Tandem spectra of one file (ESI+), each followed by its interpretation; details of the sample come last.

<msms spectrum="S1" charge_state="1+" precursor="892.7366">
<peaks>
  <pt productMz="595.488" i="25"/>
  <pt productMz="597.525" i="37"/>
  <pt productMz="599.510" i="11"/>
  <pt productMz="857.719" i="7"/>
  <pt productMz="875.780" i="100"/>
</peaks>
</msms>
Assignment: Best ion formula, uncertain: C57H98NO6+. Much of the strong signal is not assigned to this ion. Eluted at 26.1 min.

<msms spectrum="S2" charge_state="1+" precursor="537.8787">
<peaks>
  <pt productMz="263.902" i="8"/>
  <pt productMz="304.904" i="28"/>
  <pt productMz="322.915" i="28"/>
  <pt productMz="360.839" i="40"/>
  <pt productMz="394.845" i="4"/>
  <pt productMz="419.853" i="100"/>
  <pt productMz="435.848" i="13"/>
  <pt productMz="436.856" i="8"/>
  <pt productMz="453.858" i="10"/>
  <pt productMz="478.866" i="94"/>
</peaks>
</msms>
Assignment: Likely inorganic or metal-containing ion. Confidence 0.80. Eluted at 26.1 min.

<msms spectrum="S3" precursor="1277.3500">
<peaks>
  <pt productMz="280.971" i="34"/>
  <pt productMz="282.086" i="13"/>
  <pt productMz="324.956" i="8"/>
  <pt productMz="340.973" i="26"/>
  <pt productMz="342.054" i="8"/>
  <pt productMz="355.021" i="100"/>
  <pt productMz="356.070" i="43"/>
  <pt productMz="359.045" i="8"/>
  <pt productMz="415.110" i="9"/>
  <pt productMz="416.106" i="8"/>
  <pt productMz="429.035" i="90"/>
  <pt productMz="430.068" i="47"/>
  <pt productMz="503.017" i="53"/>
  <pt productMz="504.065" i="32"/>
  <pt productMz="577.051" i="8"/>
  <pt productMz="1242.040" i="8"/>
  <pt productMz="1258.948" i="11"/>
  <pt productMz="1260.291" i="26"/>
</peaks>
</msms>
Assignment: Likely siloxane background ion. This scan alone may not settle the call. Confidence 0.93. Eluted at 26.2 min.

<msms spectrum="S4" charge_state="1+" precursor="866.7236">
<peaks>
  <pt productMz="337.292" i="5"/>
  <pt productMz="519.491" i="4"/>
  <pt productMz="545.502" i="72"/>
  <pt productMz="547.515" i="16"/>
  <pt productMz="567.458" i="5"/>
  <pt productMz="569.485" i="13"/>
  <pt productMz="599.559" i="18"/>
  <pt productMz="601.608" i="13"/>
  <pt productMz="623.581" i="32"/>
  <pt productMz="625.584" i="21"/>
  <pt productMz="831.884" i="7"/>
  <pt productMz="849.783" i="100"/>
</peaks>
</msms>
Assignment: Best ion formula, uncertain: C55H96NO6+. Eluted at 26.3 min.

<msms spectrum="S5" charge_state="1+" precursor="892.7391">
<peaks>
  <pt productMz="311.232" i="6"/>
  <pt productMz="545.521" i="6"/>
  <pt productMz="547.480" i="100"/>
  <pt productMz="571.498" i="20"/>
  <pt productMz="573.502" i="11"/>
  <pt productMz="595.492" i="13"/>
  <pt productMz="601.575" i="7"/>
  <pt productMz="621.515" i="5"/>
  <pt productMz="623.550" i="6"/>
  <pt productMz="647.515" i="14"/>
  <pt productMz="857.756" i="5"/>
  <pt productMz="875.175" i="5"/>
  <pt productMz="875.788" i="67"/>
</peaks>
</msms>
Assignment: Best ion formula, uncertain: C57H98NO6+. Likely class: Glycerolipids. Confidence 0.89. Eluted at 26.5 min.
Peaks: 573.502 C41H65O+; 595.492 C36H67O6+; 601.575 C37H77O5+

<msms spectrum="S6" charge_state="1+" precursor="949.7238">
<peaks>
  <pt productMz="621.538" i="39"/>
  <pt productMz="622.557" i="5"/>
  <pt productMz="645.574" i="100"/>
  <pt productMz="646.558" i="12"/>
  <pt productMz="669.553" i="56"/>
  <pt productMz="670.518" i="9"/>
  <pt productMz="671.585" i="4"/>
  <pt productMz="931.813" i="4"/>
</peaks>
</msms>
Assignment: The ion is C61H98NaO6+. This scan alone may not settle the call. Eluted at 26.6 min.

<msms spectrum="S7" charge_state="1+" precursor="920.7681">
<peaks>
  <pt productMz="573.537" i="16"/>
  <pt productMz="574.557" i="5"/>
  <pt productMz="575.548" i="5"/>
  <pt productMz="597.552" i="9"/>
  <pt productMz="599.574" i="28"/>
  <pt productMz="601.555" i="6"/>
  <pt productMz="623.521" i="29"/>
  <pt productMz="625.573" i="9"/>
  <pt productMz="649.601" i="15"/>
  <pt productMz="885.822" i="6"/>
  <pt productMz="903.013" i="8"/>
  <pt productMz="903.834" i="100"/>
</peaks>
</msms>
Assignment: Best ion formula, uncertain: C59H102NO6+. Much of the strong signal is not assigned to this ion. Eluted at 26.7 min.

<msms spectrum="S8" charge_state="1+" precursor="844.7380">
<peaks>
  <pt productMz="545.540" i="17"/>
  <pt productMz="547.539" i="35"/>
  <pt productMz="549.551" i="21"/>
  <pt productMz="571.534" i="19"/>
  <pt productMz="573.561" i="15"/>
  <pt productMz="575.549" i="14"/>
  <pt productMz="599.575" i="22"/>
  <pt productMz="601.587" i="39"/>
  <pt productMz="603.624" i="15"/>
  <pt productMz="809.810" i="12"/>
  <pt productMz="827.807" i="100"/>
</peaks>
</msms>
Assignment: Best ion formula, uncertain: C53H98NO6+. Eluted at 26.9 min.

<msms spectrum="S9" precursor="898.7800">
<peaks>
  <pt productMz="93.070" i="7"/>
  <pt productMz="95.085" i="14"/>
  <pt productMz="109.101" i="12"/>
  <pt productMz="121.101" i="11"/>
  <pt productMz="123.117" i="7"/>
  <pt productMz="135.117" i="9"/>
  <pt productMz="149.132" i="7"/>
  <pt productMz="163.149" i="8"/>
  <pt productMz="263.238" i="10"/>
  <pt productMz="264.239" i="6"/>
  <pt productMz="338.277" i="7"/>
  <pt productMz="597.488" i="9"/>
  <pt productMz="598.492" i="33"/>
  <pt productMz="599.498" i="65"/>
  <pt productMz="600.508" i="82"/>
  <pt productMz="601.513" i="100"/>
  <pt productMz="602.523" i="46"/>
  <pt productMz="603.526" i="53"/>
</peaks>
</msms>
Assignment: Best ion formula, uncertain: C57H102NO6+. The selected precursor is its M+2 isotope peak. Eluted at 27.0 min.

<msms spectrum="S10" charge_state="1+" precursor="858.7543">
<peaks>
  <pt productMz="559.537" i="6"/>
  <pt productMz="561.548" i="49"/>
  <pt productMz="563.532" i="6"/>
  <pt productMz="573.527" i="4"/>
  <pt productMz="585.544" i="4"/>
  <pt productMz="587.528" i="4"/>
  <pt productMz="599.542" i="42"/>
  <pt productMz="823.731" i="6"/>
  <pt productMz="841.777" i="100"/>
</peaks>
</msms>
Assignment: Best ion formula, uncertain: C54H100NO6+. Much of the strong signal is not assigned to this ion. Eluted at 27.1 min.

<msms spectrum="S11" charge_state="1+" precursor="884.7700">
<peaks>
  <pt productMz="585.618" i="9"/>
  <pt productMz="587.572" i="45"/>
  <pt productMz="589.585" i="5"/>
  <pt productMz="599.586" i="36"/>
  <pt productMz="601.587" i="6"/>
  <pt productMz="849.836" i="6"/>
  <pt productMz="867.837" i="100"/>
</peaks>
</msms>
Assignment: Best ion formula, uncertain: C56H102NO6+. Much of the strong signal is not assigned to this ion. Eluted at 27.1 min.

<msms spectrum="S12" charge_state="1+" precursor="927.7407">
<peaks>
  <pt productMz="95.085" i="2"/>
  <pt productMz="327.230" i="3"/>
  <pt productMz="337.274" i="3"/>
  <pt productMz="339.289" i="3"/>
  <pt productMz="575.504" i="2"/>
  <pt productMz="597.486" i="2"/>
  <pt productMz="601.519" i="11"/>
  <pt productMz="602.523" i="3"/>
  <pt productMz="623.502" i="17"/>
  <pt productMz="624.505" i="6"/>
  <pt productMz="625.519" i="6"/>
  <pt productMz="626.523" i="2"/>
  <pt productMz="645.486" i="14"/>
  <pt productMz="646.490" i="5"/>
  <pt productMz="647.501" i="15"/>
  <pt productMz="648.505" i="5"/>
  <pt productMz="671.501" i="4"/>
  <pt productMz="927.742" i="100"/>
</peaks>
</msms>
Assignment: Best ion formula, uncertain: C59H100NaO6+. Eluted at 27.2 min.
Peaks: 95.085 C7H11+; 327.230 C20H32NaO2+; 337.274 C21H37O3+; 339.289 C21H39O3+; 575.504 C37H67O4+; 601.519 C39H69O4+; 625.519 C41H69O4+; 671.501 C43H68NaO4+; 927.742 precursor

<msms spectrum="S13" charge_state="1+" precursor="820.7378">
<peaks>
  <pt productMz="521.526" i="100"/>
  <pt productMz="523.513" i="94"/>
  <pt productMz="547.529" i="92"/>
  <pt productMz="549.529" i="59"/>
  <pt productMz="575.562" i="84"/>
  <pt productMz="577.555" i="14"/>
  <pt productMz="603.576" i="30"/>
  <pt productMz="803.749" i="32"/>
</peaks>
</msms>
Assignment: The ion is C51H98NO6+. This scan alone may not settle the call. Eluted at 27.2 min.

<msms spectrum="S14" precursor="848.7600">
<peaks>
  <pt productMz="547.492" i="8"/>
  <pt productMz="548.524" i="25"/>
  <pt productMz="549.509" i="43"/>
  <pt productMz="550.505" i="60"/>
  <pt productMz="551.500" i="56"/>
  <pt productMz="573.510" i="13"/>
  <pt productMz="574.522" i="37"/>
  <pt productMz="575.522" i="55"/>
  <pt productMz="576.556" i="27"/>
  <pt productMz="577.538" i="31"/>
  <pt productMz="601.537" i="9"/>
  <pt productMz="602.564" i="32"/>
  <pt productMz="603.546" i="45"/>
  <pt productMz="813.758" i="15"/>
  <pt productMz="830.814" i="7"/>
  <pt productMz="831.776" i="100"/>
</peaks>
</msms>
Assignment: Best ion formula, uncertain: C53H100NO6+. The selected precursor is its M+2 isotope peak. Eluted at 27.3 min.

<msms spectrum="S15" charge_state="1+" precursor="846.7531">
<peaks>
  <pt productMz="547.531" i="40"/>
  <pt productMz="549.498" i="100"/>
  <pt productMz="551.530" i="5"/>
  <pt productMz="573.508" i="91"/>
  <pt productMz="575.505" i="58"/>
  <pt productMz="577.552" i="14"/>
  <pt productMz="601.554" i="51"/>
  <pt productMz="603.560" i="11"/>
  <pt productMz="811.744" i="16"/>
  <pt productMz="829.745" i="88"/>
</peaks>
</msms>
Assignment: Best ion formula, uncertain: C53H100NO6+. Confidence 0.57. Eluted at 27.4 min.
Peaks: 573.508 C34H69O6+; 575.505 C37H67O4+; 601.554 C40H73O3+; 811.744 C53H97NO4+•

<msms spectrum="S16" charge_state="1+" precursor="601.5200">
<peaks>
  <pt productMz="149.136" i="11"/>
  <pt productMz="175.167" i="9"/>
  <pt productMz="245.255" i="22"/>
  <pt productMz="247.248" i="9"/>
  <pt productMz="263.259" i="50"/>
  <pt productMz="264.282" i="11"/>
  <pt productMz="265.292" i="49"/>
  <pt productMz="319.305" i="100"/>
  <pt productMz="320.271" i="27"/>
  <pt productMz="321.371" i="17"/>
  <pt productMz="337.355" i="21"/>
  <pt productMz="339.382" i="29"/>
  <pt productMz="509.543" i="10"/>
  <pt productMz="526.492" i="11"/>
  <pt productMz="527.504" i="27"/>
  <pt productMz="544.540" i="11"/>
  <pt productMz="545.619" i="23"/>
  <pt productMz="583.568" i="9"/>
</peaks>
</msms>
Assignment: Best ion formula, uncertain: C39H69O4+. This scan alone may not settle the call. Eluted at 27.4 min.

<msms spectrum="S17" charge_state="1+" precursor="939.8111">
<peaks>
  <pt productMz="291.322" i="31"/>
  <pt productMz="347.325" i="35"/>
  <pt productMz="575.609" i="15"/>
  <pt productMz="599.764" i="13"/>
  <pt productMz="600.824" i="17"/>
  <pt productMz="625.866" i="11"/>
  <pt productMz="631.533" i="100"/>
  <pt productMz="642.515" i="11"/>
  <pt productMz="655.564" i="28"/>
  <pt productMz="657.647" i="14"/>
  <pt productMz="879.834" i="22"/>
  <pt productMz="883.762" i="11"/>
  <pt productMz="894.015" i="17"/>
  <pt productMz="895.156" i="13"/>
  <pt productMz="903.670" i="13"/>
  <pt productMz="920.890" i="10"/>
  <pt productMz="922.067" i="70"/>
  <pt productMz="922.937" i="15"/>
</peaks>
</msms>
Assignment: Best ion formula, uncertain: C59H107N2O6+. This ion alone may not settle the call. Eluted at 27.4 min.

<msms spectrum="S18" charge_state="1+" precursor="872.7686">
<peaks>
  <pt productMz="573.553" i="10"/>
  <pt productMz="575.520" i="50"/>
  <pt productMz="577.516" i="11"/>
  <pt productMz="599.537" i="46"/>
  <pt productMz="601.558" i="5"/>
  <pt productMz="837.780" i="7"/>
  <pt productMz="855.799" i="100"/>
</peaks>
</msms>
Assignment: Best ion formula, uncertain: C55H102NO6+. Eluted at 27.4 min.

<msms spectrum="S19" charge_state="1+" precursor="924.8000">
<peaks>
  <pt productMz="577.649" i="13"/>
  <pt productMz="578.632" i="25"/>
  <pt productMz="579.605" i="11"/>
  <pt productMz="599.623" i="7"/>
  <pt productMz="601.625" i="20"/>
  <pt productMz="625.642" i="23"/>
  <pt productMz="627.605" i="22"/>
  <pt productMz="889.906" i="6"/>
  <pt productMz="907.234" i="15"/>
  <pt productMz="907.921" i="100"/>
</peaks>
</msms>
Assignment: Best ion formula, uncertain: C59H106NO6+. Much of the strong signal is not assigned to this ion. Eluted at 27.4 min.

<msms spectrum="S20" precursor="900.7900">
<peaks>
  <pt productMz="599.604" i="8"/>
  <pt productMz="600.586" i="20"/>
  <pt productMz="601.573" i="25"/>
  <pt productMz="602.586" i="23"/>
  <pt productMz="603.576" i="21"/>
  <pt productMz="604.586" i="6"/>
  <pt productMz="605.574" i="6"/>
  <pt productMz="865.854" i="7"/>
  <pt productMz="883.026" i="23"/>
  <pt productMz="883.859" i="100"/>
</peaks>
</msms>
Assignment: Best ion formula, uncertain: C57H104NO6+. The selected precursor is its M+2 isotope peak. Eluted at 27.5 min.

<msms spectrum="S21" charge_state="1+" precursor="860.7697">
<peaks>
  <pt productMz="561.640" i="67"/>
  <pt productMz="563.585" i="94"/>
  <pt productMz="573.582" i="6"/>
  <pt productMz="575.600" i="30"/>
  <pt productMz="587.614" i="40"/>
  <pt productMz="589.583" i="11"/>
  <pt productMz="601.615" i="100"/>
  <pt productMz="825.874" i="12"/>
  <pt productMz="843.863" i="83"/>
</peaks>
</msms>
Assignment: Best ion formula, uncertain: C54H102NO6+. Eluted at 27.5 min.

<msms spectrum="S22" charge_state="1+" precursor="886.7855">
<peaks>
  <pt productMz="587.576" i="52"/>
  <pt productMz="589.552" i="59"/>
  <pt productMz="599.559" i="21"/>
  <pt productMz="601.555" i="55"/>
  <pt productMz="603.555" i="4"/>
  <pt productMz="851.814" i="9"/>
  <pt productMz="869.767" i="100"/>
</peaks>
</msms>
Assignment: The ion is C56H104NO6+. This scan alone may not settle the call. Eluted at 27.6 min.

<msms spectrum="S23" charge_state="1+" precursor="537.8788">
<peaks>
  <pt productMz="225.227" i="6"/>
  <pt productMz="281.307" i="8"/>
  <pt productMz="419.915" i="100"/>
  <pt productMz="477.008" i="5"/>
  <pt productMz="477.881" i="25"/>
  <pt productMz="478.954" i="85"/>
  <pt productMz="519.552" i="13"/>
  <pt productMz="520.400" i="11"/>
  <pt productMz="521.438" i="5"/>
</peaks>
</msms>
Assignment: Likely inorganic or metal-containing ion. Confidence 0.80. Eluted at 27.6 min.

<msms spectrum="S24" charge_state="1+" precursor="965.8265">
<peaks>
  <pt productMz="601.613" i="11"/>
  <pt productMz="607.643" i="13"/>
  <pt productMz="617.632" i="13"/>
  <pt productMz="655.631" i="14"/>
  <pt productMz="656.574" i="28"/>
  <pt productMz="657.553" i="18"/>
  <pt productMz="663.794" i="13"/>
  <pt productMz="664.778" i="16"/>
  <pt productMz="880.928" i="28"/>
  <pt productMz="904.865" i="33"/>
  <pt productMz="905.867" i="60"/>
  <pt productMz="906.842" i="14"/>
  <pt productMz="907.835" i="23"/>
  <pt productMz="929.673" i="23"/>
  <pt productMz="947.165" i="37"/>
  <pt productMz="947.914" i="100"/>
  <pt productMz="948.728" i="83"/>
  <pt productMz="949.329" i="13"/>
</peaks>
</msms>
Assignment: Best ion formula, uncertain: C61H109N2O6+. This ion alone may not settle the call. Eluted at 27.6 min.

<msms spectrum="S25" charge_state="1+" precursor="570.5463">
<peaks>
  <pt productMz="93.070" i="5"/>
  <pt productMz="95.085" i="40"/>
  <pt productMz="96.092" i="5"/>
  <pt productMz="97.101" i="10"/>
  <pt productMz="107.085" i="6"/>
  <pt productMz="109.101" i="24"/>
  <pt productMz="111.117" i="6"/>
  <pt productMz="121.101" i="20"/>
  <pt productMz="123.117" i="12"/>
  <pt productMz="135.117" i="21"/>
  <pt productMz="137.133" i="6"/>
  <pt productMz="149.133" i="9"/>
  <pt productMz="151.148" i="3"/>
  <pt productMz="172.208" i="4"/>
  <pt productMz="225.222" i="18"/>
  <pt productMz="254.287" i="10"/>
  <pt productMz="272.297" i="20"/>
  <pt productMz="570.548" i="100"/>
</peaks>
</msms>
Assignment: Best ion formula, uncertain: C35H72NO4+. This scan alone may not settle the call. Confidence 0.50. Eluted at 27.7 min.
Peaks: 93.070 C7H9+; 95.085 C7H11+; 97.101 C7H13+; 107.085 C8H11+; 109.101 C8H13+; 111.117 C8H15+; 121.101 C9H13+; 123.117 C9H15+; 135.117 C10H15+; 137.133 C10H17+; 149.133 C11H17+; 151.148 C11H19+; 225.222 C15H29O+; 570.548 precursor

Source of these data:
Source: Homo sapiens
Instrument: LTQ Velos ETD
Preparation in this study: Plasma extracted with MPLEx (chloroform/methanol 2:1); lipids analysed by UPLC CSH column, ESI positive mode, Velos-ETD Orbitrap with HCD/CID fragmentation.
Material: blood plasma
Clinical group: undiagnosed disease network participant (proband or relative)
Method: LC-MS/MS lipidomics, positive mode
Dataset: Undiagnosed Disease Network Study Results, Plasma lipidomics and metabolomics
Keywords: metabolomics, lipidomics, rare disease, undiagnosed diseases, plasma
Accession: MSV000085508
